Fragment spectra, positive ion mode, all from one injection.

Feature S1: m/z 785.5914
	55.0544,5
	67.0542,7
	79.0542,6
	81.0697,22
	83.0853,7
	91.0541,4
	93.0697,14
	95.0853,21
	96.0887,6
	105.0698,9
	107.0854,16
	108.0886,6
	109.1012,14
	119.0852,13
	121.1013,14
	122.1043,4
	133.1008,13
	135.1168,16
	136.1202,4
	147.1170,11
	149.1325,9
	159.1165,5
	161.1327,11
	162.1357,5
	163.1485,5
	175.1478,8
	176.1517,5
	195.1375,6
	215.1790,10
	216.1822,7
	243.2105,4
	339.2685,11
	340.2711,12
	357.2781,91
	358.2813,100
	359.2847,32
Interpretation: Ion formula C48H81O8+; adduct and structure open. Likely class: Steroids and steroid derivatives. Estimated probability 1.00. It comes off at 6.9 min.
Peaks: 55.0544 C4H7+ | 67.0542 C5H7+ | 79.0542 C6H7+ | 81.0697 C6H9+ | 83.0853 C6H11+ | 91.0541 C7H7+ | 93.0697 C7H9+ | 95.0853 C7H11+ | 105.0698 C8H9+ | 107.0854 C8H11+ | 109.1012 C8H13+ | 119.0852 C9H11+ | 121.1013 C9H13+ | 133.1008 C10H13+ | 135.1168 C10H15+ | 147.1170 C11H15+ | 149.1325 C11H17+ | 159.1165 C12H15+ | 161.1327 C12H17+ | 163.1485 C12H19+ | 175.1478 C13H19+ | 195.1375 C12H19O2+ | 215.1790 C16H23+ | 243.2105 C18H27+ | 339.2685 C24H35O+ | 357.2781 C24H37O2+
Structure candidates for C24H40O4 [2M+H]+, most likely first: Deoxycholic acid, CC(CCC(=O)O)C1CCC2C3CCC4CC(O)CCC4(C)C3CC(O)C12C (0.30) | ChenoDeoxyCholic acid, CC(CCC(=O)O)C1CCC2C3C(O)CC4CC(O)CCC4(C)C3CCC12C (0.14) | CC(CCC(=O)O)C1CCC2C3CCC4CC(O)CCC4(C)C3C(O)CC12C (0.06) | 1beta,3alpha-Dihydroxy-5beta-cholan-24-oic Acid, CC(CCC(=O)O)C1CCC2C3CCC4CC(O)CC(O)C4(C)C3CCC12C (0.06) | Hyodeoxycholic acid, CC(CCC(=O)O)C1CCC2C3CC(O)C4CC(O)CCC4(C)C3CCC12C (0.06) | none of these (0.38)

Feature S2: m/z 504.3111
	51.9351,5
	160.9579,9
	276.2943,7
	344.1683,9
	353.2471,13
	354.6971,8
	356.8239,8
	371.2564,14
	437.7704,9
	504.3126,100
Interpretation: Ion formula C27H47NNaO4S+; adduct and structure open. This ion alone may not settle the call. It comes off at 6.3 min.

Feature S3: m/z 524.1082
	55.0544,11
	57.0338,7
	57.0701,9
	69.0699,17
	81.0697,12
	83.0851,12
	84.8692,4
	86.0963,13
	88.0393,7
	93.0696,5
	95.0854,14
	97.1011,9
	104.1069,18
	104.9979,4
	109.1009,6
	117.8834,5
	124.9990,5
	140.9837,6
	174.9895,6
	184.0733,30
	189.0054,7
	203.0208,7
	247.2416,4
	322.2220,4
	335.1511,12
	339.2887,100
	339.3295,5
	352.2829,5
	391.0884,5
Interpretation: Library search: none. No confident formula. By mass alone: 109.1009 C8H13+, 104.1069 C5H14NO+, 97.1011 C7H13+, 95.0854 C7H11+, 93.0696 C7H9+, 88.0393 C3H6NO2+, 86.0963 C5H12N+, 83.0851 C6H11+, 81.0697 C6H9+, 69.0699 C5H9+, 57.0701 C4H9+, 57.0338 C3H5O+, 55.0544 C4H7+. Often a marker: 104.1069 (choline); isomers are possible. It comes off at 8.4 min.

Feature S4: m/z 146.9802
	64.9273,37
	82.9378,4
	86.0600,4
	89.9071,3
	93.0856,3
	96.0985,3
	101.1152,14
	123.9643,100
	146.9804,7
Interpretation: Reads as inorganic or metal-containing ion. Estimated probability 0.80. It comes off at 8.2 min.

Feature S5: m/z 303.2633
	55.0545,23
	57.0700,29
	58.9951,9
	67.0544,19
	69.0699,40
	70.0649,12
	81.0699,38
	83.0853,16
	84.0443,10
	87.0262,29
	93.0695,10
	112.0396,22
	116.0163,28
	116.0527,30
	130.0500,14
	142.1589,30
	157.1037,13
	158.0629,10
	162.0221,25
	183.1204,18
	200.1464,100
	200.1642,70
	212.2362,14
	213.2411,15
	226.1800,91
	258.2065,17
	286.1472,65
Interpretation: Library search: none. No confident formula. Losses from the precursor: C2H7N to 258.2065. By mass alone: 142.1589 C9H20N+, 93.0695 C7H9+, 84.0443 C4H6NO+, 83.0853 C6H11+, 81.0699 C6H9+, 70.0649 C4H8N+, 69.0699 C5H9+, 67.0544 C5H7+, 57.0700 C4H9+, 55.0545 C4H7+. It comes off at 6.3 min.

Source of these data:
Organism or sample type: Mus musculus
Acquired on: Q Exactive
Run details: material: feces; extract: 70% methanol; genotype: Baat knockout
Study: BAAT knockout mouse metabolome
